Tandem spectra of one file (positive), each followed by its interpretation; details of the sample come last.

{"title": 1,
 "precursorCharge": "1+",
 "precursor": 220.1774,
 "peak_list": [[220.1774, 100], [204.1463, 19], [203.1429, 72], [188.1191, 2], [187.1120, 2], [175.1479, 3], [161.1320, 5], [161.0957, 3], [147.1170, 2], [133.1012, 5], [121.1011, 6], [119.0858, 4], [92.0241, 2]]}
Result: No confident match or formula. Eluted at 521 s.

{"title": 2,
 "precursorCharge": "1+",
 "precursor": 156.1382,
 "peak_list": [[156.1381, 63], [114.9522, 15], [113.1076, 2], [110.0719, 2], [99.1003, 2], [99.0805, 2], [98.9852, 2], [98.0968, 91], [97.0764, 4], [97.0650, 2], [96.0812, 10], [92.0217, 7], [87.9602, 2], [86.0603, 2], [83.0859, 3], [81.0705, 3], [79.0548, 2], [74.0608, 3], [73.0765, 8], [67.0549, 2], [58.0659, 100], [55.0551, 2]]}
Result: [M+H]+ of C9H17NO; best candidate, uncertain: Triacetonamine, CC1(C)CC(=O)CC(C)(C)N1. Eluted at 522 s.
Chance of each structure for C9H17NO [M+H]+: Triacetonamine, CC1(C)CC(=O)CC(C)(C)N1 0.66; other 0.34
Fragment ions: 156.1381 C9H18NO+ precursor; 98.0968 C6H12N+ (C3H6O lost); 96.0812 C6H10N+ (C3H8O lost); 58.0659 C3H8N+ (C6H10O lost)

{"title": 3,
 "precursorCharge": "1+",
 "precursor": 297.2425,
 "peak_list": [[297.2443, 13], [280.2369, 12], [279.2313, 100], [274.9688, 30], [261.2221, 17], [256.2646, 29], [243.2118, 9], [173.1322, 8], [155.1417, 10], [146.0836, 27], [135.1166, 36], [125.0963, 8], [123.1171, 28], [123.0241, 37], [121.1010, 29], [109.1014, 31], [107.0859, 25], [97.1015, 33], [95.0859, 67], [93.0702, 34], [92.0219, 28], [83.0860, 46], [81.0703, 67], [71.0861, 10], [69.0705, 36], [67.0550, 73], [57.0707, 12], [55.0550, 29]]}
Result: Ion formula C18H33O3+; adduct and structure open. Eluted at 523 s.
Fragment ions: 297.2443 C18H33O3+ precursor; 261.2221 C18H29O+ (2 H2O lost); 243.2118 C18H27+ (3 H2O lost); 135.1166 C10H15+; 125.0963 C8H13O+; 123.1171 C9H15+; 121.1010 C9H13+; 109.1014 C8H13+; 107.0859 C8H11+; 97.1015 C7H13+; 95.0859 C7H11+; 93.0702 C7H9+; 83.0860 C6H11+; 81.0703 C6H9+; 71.0861 C5H11+; 69.0705 C5H9+; 67.0550 C5H7+; 57.0707 C4H9+; 55.0550 C4H7+

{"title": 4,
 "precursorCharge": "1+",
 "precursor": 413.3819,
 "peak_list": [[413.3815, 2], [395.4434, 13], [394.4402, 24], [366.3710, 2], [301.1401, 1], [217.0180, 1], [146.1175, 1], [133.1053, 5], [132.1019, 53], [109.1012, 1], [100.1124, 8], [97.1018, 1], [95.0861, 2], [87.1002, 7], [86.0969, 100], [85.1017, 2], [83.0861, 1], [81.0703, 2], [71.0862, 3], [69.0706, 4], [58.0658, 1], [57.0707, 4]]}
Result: C25H50NO3+; most likely C25H49NO3 as [M+H]+. No structure assigned. Likely class: Carboxylic acids and derivatives. The selected precursor is its M+1 isotope peak. Eluted at 523 s.

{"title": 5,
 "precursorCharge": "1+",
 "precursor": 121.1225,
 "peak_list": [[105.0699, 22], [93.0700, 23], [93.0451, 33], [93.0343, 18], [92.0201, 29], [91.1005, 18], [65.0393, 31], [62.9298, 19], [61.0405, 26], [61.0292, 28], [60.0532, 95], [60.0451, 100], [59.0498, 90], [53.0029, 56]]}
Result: Unknown. Eluted at 525 s.

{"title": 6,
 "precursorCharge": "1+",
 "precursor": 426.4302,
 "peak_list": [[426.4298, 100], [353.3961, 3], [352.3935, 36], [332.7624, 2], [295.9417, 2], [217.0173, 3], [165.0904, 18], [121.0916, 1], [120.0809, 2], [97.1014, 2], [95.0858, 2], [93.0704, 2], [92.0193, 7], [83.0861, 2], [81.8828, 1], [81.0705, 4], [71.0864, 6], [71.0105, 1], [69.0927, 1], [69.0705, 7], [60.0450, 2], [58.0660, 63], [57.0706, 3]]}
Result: Best ion formula, uncertain: C27H56NO2+. Eluted at 526 s.
Fragment ions: 426.4298 C27H56NO2+ precursor; 352.3935 C24H50N+ (C3H6O2 lost); 81.0705 C6H9+; 71.0864 C5H11+; 69.0705 C5H9+; 58.0660 C3H8N+; 57.0706 C4H9+

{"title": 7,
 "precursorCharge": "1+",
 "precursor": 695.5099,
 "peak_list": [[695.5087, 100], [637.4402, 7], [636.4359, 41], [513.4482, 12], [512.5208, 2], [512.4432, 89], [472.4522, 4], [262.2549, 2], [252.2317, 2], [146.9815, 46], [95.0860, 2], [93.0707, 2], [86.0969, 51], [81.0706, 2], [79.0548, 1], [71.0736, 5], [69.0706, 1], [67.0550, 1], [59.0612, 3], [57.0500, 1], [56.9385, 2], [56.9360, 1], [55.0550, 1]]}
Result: Ion formula C37H73N2NaO6P+; adduct and structure open. Likely class: Sphingolipids. Eluted at 526 s.
Fragment ions: 695.5087 C37H73N2NaO6P+ precursor; 636.4359 C34H64NNaO6P+ (C3H9N lost); 472.4522 C32H58NO+; 86.0969 C5H12N+

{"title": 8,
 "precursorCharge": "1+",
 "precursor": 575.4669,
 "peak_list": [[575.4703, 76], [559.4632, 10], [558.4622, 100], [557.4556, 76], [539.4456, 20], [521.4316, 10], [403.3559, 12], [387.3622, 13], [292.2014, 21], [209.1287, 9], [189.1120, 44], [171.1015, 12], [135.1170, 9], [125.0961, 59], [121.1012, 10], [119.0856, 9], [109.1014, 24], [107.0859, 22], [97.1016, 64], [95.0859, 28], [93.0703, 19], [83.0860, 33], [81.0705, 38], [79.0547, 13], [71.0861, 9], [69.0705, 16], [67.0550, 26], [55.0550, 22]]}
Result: C36H63O5+; most likely C36H62O5 as [M+H]+. No structure assigned. Eluted at 527 s.
Fragment ions: 575.4703 C36H63O5+ precursor; 539.4456 C36H59O3+ (2 H2O lost); 387.3622 C27H47O+; 189.1120 C9H17O4+; 171.1015 C9H15O3+; 135.1170 C10H15+; 125.0961 C8H13O+; 121.1012 C9H13+; 119.0856 C9H11+; 109.1014 C8H13+; 107.0859 C8H11+; 97.1016 C7H13+; 95.0859 C7H11+; 93.0703 C7H9+; 83.0860 C6H11+; 81.0705 C6H9+; 79.0547 C6H7+; 71.0861 C5H11+; 69.0705 C5H9+; 67.0550 C5H7+; 55.0550 C4H7+

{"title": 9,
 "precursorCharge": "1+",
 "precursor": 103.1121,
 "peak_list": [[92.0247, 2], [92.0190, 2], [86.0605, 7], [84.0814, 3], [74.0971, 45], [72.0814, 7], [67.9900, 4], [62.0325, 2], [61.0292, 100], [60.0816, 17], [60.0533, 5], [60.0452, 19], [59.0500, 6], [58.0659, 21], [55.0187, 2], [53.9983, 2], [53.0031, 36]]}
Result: Low-mass fragments fit 74.0971 C4H12N+, 72.0814 C4H10N+. Eluted at 528 s.

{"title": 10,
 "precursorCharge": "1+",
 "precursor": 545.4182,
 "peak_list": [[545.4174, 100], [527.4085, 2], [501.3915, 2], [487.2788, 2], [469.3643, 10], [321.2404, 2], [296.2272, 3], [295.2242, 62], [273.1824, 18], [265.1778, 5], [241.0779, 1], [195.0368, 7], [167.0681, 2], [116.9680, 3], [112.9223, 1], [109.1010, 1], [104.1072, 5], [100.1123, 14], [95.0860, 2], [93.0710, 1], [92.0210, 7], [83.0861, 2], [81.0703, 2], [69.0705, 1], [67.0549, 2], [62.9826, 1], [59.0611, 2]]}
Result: Low-mass fragments fit 104.1072 C5H14NO+, 100.1123 C6H14N+. Eluted at 528 s.

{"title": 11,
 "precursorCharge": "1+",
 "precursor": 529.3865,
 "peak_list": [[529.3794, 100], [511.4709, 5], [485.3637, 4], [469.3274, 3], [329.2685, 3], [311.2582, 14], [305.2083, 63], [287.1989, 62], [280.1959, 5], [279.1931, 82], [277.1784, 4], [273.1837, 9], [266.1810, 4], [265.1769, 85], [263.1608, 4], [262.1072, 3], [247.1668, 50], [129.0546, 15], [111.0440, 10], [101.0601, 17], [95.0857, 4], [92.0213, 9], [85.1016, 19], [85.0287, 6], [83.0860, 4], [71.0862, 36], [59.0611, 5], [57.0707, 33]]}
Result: Low-mass fragments fit 129.0546 C6H9O3+, 111.0440 C6H7O2+, 101.0601 C5H9O2+, 85.1016 C6H13+, 85.0287 C4H5O2+, 83.0860 C6H11+, 71.0862 C5H11+. Eluted at 530 s.

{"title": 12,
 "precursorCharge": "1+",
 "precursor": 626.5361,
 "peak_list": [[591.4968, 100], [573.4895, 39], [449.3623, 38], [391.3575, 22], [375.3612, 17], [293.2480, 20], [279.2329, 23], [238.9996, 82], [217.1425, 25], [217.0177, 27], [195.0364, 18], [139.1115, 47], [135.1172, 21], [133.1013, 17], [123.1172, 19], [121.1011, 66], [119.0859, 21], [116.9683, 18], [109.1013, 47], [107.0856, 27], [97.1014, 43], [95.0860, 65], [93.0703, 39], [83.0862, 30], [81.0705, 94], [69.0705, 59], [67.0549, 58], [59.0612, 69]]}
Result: C37H72NO6+; most likely C37H68O6 as [M+NH4]+. No structure assigned. Eluted at 530 s.
Fragment ions: 573.4895 C37H65O4+ (2 H2O + NH3 lost); 391.3575 C26H47O2+; 293.2480 C19H33O2+; 279.2329 C18H31O2+; 139.1115 C9H15O+; 135.1172 C10H15+; 133.1013 C10H13+; 123.1172 C9H15+; 121.1011 C9H13+; 119.0859 C9H11+; 109.1013 C8H13+; 107.0856 C8H11+; 97.1014 C7H13+; 95.0860 C7H11+; 93.0703 C7H9+; 83.0862 C6H11+; 81.0705 C6H9+; 69.0705 C5H9+; 67.0549 C5H7+

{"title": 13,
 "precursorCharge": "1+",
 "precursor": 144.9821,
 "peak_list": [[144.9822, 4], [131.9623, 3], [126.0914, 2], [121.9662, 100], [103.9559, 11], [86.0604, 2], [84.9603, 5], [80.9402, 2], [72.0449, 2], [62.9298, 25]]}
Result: Likely inorganic or metal-containing ion. Eluted at 531 s.

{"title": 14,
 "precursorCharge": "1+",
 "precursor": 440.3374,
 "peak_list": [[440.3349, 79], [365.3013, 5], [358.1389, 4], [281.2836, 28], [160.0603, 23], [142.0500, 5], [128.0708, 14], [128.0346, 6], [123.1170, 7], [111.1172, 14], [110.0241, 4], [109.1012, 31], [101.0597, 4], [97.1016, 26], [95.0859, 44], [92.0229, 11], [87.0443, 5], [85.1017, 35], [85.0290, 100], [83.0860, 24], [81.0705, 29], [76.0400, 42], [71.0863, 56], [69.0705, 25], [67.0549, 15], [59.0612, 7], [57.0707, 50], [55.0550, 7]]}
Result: Low-mass fragments fit 142.0500 C6H8NO3+, 128.0708 C6H10NO2+, 128.0346 C5H6NO3+, 123.1170 C9H15+, 111.1172 C8H15+, 109.1012 C8H13+, 97.1016 C7H13+, 95.0859 C7H11+, 87.0443 C4H7O2+, 85.1017 C6H13+, 85.0290 C4H5O2+, 83.0860 C6H11+, 81.0705 C6H9+, 76.0400 C2H6NO2+, 71.0863 C5H11+, 69.0705 C5H9+, 67.0549 C5H7+. Eluted at 531 s.

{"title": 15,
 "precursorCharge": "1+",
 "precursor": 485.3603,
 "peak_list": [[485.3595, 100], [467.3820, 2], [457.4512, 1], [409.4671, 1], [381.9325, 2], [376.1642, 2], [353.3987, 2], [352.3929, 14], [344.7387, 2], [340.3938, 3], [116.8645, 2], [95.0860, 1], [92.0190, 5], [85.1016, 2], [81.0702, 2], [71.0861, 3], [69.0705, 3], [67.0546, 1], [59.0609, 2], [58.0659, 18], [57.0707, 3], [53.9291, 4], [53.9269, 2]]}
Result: Low-mass fragments fit 95.0860 C7H11+, 85.1016 C6H13+, 81.0702 C6H9+, 71.0861 C5H11+, 69.0705 C5H9+, 67.0546 C5H7+, 59.0609 C2H7N2+. Eluted at 531 s.

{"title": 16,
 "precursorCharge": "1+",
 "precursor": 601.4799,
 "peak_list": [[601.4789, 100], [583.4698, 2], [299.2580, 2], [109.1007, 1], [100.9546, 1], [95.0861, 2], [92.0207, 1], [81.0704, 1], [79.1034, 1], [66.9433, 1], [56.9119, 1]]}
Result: Best ion formula, uncertain: C36H66NaO5+. Eluted at 531 s.
Fragment ions: 601.4789 C36H66NaO5+ precursor; 583.4698 C36H64NaO4+ (H2O lost); 299.2580 C18H35O3+; 109.1007 C8H13+; 95.0861 C7H11+; 81.0704 C6H9+

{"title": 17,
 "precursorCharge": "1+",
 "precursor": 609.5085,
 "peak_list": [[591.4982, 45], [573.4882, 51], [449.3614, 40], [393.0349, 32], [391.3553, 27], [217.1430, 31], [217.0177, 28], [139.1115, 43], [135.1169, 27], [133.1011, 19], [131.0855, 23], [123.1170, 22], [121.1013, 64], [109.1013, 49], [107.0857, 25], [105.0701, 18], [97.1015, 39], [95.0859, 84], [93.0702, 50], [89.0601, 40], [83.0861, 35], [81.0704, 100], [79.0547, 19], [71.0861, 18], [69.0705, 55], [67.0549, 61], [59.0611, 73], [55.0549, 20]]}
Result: Best ion formula, uncertain: C37H69O6+. Eluted at 531 s.
Fragment ions: 591.4982 C37H67O5+ (H2O lost); 573.4882 C37H65O4+ (2 H2O lost); 139.1115 C9H15O+; 135.1169 C10H15+; 133.1011 C10H13+; 131.0855 C10H11+; 123.1170 C9H15+; 121.1013 C9H13+; 109.1013 C8H13+; 107.0857 C8H11+; 105.0701 C8H9+; 97.1015 C7H13+; 95.0859 C7H11+; 93.0702 C7H9+; 83.0861 C6H11+; 81.0704 C6H9+; 79.0547 C6H7+; 71.0861 C5H11+; 69.0705 C5H9+; 67.0549 C5H7+; 55.0549 C4H7+

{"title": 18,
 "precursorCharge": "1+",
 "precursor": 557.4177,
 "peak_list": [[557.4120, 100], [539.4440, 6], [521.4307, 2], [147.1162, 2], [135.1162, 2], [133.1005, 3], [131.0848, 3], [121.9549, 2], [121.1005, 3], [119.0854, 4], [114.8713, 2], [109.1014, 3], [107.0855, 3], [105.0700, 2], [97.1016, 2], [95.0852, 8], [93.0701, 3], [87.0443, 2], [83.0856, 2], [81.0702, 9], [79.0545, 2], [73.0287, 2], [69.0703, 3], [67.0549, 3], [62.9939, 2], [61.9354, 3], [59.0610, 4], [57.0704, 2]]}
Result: Low-mass fragments fit 119.0854 C9H11+, 109.1014 C8H13+, 107.0855 C8H11+, 105.0700 C8H9+, 97.1016 C7H13+, 95.0852 C7H11+, 93.0701 C7H9+, 87.0443 C4H7O2+, 83.0856 C6H11+, 81.0702 C6H9+, 79.0545 C6H7+, 73.0287 C3H5O2+, 69.0703 C5H9+, 67.0549 C5H7+, 59.0610 C2H7N2+, 57.0704 C4H9+. Eluted at 531 s.

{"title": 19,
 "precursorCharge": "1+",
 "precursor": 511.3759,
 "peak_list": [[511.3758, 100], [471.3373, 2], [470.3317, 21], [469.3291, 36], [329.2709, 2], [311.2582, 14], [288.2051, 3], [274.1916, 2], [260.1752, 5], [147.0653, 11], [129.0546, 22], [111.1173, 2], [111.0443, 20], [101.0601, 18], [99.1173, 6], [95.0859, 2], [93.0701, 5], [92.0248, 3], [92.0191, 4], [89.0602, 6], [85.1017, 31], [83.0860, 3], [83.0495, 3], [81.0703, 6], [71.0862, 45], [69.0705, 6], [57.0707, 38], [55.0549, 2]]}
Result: Low-mass fragments fit 129.0546 C6H9O3+, 111.0443 C6H7O2+, 101.0601 C5H9O2+, 99.1173 C7H15+, 93.0701 C7H9+, 92.0248 C4H2N3+, 89.0602 C4H9O2+, 85.1017 C6H13+, 83.0860 C6H11+, 83.0495 C5H7O+, 81.0703 C6H9+, 71.0862 C5H11+, 69.0705 C5H9+, 55.0549 C4H7+. Eluted at 532 s.

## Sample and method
Species: Homo sapiens
Acquired on: Q-Exactive MS
Study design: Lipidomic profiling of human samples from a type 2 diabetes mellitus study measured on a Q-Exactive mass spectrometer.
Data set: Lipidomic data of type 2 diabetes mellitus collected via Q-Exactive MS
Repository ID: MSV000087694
